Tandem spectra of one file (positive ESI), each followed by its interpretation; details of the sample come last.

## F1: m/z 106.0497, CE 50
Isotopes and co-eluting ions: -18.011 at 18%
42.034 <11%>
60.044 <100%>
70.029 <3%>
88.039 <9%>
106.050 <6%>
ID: Likely SERINE, NC(CO)C(=O)O (C3H7NO3, [M+H]+). Likely class: Carboxylic acids and derivatives. Confidence 0.72. RT 10.4 min.
Candidates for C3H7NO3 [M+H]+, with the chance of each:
  SERINE, NC(CO)C(=O)O: 0.72
  none of these: 0.28
Annotated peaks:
  m/z 106.050 C3H8NO3+ (precursor)
  m/z 88.039 C3H6NO2+
  m/z 60.044 C2H6NO+
  m/z 42.034 C2H4N+

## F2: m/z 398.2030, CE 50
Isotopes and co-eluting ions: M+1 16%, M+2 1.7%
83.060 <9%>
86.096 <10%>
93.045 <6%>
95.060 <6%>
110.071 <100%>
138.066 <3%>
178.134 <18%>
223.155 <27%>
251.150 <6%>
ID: [M+H]+ of C17H27N5O6; a weak lead is CCC(C)C(NC(=O)C(N)Cc1cnc[nH]1)C(=O)NC(CCC(=O)O)C(=O)O or something close to it. Confidence 0.52. RT 10.3 min.
Candidates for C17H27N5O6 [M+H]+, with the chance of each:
  CCC(C)C(NC(=O)C(N)Cc1cnc[nH]1)C(=O)NC(CCC(=O)O)C(=O)O: 0.40
  CC(C)CC(NC(=O)C(N)Cc1cnc[nH]1)C(=O)NC(CCC(=O)O)C(=O)O: 0.08
  none of these: 0.52
Annotated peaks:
  m/z 251.150 C12H19N4O2+
  m/z 223.155 C11H19N4O+
  m/z 178.134 C10H16N3+
  m/z 110.071 C5H8N3+
  m/z 95.060 C5H7N2+
  m/z 93.045 C5H5N2+
  m/z 86.096 C5H12N+
  m/z 83.060 C4H7N2+

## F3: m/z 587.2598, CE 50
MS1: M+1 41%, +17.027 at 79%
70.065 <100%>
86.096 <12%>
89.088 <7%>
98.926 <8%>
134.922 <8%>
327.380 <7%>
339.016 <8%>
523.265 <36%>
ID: Likely formula C23H38N8O8S ([M+H]+, ion C23H39N8O8S+). A better scan would help confirm this. Confidence 0.75. RT 10.3 min.
Candidates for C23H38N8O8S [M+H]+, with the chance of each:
  CS(=O)CCC(NC(=O)C1CCC(=O)N1)C(=O)NCC(=O)N1CCCC1C(=O)NC(CCCNC(=N)N)C(=O)O (in silico): 0.11
  none of these: 0.89
Annotated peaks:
  m/z 339.016 C14H11O8S+
  m/z 86.096 C5H12N+
  m/z 70.065 C4H8N+

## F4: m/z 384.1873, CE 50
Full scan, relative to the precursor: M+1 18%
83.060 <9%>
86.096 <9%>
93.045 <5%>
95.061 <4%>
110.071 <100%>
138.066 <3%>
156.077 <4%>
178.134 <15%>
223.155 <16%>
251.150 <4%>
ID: [M+H]+ of C16H25N5O6; a weak lead is CC(C)CC(NC(=O)C(N)Cc1cnc[nH]1)C(=O)NC(CC(=O)O)C(=O)O or something close to it. Likely class: Polypeptides. Confidence 0.52. RT 10.3 min.
Candidates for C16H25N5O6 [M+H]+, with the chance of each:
  CC(C)CC(NC(=O)C(N)Cc1cnc[nH]1)C(=O)NC(CC(=O)O)C(=O)O: 0.11
  CCC(C)C(NC(=O)C(N)Cc1cnc[nH]1)C(=O)NC(CC(=O)O)C(=O)O: 0.06
  none of these: 0.83
Annotated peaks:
  m/z 251.150 C12H19N4O2+
  m/z 223.155 C11H19N4O+
  m/z 178.134 C10H16N3+
  m/z 110.071 C5H8N3+
  m/z 95.061 C5H7N2+
  m/z 93.045 C5H5N2+
  m/z 86.096 C5H12N+
  m/z 83.060 C4H7N2+

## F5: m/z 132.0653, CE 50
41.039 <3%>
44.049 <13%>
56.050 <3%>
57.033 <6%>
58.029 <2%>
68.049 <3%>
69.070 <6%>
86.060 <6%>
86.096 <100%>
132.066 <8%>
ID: Ion formula C5H10NO3+; adduct and structure open. Some main peaks are unassigned, so the spectrum may be mixed. The spectrum may be mixed. RT 10.3 min.

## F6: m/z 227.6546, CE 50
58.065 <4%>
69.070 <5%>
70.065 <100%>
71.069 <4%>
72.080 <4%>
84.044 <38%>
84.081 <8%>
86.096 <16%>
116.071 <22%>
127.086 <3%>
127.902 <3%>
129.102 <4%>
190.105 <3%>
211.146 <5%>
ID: No annotation. RT 10.3 min.

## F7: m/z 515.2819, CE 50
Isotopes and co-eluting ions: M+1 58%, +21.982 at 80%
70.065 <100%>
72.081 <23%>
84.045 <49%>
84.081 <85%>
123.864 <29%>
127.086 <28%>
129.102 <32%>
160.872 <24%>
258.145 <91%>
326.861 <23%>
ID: The ion at 258.145 would be the monomer if this is a proton-bound dimer. Low-mass fragments fit 129.102 C6H13N2O+, 127.086 C6H11N2O+, 84.081 C5H10N+, 84.045 C4H6NO+, 72.081 C4H10N+, 70.065 C4H8N+. Often a marker: 84.081 (lysine or pipecolate immonium), 84.045 (glutamate or glutamine fragment), 70.065 (proline immonium); isomers are possible. RT 10.3 min.

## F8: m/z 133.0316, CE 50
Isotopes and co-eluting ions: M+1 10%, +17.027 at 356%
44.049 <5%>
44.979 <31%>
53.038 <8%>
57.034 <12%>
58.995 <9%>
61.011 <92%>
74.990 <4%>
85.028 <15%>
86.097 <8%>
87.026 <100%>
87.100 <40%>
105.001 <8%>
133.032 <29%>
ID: Likely formula C5H8O2S ([M+H]+, ion C5H9O2S+). Confidence 0.73. RT 10.3 min.
Candidates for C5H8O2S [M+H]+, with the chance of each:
  3-methylsulfanyloxolan-2-one, CSC1CCOC1=O: 0.19
  none of these: 0.81
Annotated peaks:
  m/z 133.032 C5H9O2S+ (precursor)
  m/z 105.001 C3H5O2S+
  m/z 87.026 C4H7S+
  m/z 85.028 C4H5O2+
  m/z 74.990 C2H3OS+
  m/z 61.011 C2H5S+
  m/z 58.995 C2H3S+
  m/z 57.034 C3H5O+
  m/z 53.038 C4H5+
  m/z 44.979 CHS+

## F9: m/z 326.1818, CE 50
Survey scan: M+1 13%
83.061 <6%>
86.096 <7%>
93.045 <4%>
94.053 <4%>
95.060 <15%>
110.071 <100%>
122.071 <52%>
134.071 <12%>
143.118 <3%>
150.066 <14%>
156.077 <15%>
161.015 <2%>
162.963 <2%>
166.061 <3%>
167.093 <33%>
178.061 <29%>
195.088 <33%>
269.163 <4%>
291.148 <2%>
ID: [M+H]+ of C14H23N5O4; a weak lead is CCC(C)C(NC(=O)C(Cc1cnc[nH]1)NC(=O)CN)C(=O)O or something close to it. Confidence 0.51. RT 10.3 min.
Candidates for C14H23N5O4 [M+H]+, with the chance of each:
  CC(C)CC(NC(=O)C(Cc1cnc[nH]1)NC(=O)CN)C(=O)O: 0.11
  CCC(C)C(NC(=O)C(Cc1cnc[nH]1)NC(=O)CN)C(=O)O: 0.07
  none of these: 0.82
Annotated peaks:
  m/z 195.088 C8H11N4O2+
  m/z 178.061 C8H8N3O2+
  m/z 167.093 C7H11N4O+
  m/z 156.077 C6H10N3O2+
  m/z 150.066 C7H8N3O+
  m/z 134.071 C7H8N3+
  m/z 122.071 C6H8N3+
  m/z 110.071 C5H8N3+
  m/z 95.060 C5H7N2+
  m/z 93.045 C5H5N2+
  m/z 86.096 C5H12N+
  m/z 83.061 C4H7N2+

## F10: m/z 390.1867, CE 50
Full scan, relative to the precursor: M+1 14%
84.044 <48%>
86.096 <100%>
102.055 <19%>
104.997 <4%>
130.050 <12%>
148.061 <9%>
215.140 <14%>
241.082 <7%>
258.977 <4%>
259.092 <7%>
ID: [M+H]+ of C16H27N3O8; a weak lead is Leu-Glu-Glu, CC(C)CC(N)C(=O)NC(CCC(=O)O)C(=O)NC(CCC(=O)O)C(=O)O or something close to it. Likely class: Polypeptides. Confidence 0.52. RT 10.3 min.
Candidates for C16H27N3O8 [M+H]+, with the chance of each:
  Leu-Glu-Glu, CC(C)CC(N)C(=O)NC(CCC(=O)O)C(=O)NC(CCC(=O)O)C(=O)O: 0.40
  Ile-Glu-Glu, CCC(C)C(N)C(=O)NC(CCC(=O)O)C(=O)NC(CCC(=O)O)C(=O)O: 0.06
  none of these: 0.54
Annotated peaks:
  m/z 259.092 C10H15N2O6+
  m/z 241.082 C10H13N2O5+
  m/z 215.140 C10H19N2O3+
  m/z 148.061 C5H10NO4+
  m/z 130.050 C5H8NO3+
  m/z 102.055 C4H8NO2+
  m/z 86.096 C5H12N+
  m/z 84.044 C4H6NO+

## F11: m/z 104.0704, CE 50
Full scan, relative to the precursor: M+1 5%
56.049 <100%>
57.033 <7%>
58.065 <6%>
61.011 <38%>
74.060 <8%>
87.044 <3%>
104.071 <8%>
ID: Likely formula C4H9NO2 ([M+H]+, ion C4H10NO2+). Confidence 0.86. RT 10.4 min.
Candidates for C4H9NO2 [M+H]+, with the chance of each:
  (3-aminooxetan-3-yl)methanol, NC1(CO)COC1: 0.11
  none of these: 0.89
Annotated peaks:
  m/z 104.071 C4H10NO2+ (precursor)
  m/z 74.060 C3H8NO+
  m/z 58.065 C3H8N+
  m/z 57.033 C3H5O+
  m/z 56.049 C3H6N+

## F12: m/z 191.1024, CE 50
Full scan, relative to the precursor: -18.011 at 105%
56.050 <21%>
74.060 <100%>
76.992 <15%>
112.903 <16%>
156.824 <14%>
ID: Likely formula C7H14N2O4 ([M+H]+, ion C7H15N2O4+). Likely class: Carboxylic acids and derivatives. Confidence 0.76. RT 10.3 min.
Candidates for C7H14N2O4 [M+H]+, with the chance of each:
  H-thr-ala-oh, CC(NC(=O)C(N)C(C)O)C(=O)O: 0.05
  Rhizobitoxine, NC(CO)COC=CC(N)C(=O)O: 0.05
  COC(=O)CNCCNCC(=O)O (in silico): 0.04
  none of these: 0.86
Annotated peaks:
  m/z 74.060 C3H8NO+
  m/z 56.050 C3H6N+

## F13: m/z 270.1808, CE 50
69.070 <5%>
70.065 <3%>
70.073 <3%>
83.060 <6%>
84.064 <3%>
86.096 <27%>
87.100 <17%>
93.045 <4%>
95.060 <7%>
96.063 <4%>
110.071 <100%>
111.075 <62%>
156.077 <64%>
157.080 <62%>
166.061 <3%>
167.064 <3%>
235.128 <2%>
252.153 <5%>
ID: Ion formula C13H24N3O3+; adduct and structure open. Likely class: Carboxylic acids and derivatives. A better scan would help confirm this. Confidence 0.92. The spectrum may be mixed. RT 10.3 min.
Annotated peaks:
  m/z 156.077 C6H10N3O2+
  m/z 110.071 C5H8N3+
  m/z 95.060 C5H7N2+
  m/z 86.096 C5H12N+
  m/z 83.060 C4H7N2+
  m/z 69.070 C5H9+

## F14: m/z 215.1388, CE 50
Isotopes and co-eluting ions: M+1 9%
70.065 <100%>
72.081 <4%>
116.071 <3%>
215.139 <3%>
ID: [M+H]+ of C10H18N2O3; probably H-Pro-Val-OH, CC(C)C(NC(=O)C1CCCN1)C(=O)O or a near isomer. Likely class: Carboxylic acids and derivatives. Confidence 0.78. RT 10.3 min.
Candidates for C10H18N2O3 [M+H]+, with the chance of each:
  H-Pro-Val-OH, CC(C)C(NC(=O)C1CCCN1)C(=O)O: 0.78
  none of these: 0.22
Annotated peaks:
  m/z 215.139 C10H19N2O3+ (precursor)
  m/z 72.081 C4H10N+
  m/z 70.065 C4H8N+

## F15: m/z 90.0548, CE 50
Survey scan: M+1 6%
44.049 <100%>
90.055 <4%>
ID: [M+H]+ of C3H7NO2; best candidate, uncertain: Alanine, CC(N)C(=O)O. Likely class: Carboxylic acids and derivatives. Confidence 0.51. RT 10.3 min.
Candidates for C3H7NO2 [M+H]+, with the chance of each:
  Alanine, CC(N)C(=O)O: 0.51
  Sarcosine, CNCC(=O)O: 0.13
  none of these: 0.36
Annotated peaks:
  m/z 90.055 C3H8NO2+ (precursor)
  m/z 44.049 C2H6N+

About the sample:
Instrument: Thermo Orbitrap Exploris 240
Sample: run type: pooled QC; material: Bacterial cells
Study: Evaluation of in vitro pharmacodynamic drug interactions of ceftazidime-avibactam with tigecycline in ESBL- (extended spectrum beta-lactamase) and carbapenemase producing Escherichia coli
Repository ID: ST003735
